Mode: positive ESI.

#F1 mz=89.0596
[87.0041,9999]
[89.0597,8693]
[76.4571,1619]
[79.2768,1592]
Ion formula probably C4H9O2+. A better scan would help confirm this. tR 0.7 min.

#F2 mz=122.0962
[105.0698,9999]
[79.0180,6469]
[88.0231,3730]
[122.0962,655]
The ion is C8H12N+. Some main peaks are unassigned, so the spectrum may be mixed. tR 0.7 min.

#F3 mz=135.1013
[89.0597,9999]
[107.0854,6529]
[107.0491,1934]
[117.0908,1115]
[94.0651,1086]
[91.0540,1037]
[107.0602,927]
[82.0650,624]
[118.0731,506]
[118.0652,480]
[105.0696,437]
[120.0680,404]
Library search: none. Formula: undetermined. Neutral losses: H2O to 117.0908, C2H6O to 89.0597. Small ions: 117.0908 C6H13O2+, 89.0597 C4H9O2+. Often a marker: 89.0597 (polyethylene glycol unit); isomers are possible. tR 0.8 min.

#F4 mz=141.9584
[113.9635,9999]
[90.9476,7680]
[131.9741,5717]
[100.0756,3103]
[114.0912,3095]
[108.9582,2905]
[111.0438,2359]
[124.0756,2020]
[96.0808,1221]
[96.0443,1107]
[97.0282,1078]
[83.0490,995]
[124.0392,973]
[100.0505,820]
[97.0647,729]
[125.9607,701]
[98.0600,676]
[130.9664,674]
Likely iron adduct ion: FeC3H4NO2+. tR 0.8 min.

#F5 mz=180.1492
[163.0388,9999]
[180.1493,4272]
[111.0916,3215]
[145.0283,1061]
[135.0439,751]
The ion is C10H18N3+. A better scan would help confirm this. Some main peaks are unassigned, so the spectrum may be mixed. tR 0.8 min.

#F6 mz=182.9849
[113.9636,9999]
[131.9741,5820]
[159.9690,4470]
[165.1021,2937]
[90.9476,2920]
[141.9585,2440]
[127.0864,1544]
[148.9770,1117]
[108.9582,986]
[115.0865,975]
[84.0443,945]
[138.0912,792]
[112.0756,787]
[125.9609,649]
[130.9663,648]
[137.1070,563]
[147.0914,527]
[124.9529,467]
Likely iron adduct ion: FeC5H7N2O2+. tR 0.8 min.

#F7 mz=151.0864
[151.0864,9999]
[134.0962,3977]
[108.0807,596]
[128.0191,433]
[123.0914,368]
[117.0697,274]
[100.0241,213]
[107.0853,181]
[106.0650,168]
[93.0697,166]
Ion C8H11N2O+, likely [M+H]+ of C8H10N2O; structure open. tR 0.8 min.

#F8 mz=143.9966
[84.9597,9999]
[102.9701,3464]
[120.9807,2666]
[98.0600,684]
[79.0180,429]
Likely calcium adduct ion: CaC3H6NO3+. tR 0.9 min.

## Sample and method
Organism: Homo sapiens
Acquired on: Q Exactive
Study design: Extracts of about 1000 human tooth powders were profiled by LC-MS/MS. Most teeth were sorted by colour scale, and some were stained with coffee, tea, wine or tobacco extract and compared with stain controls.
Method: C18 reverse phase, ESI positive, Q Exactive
Material: tooth powder
Extract: methanol-water (1:1)
Clinical group: no disease reported
Data set: phase2 1000 teeth
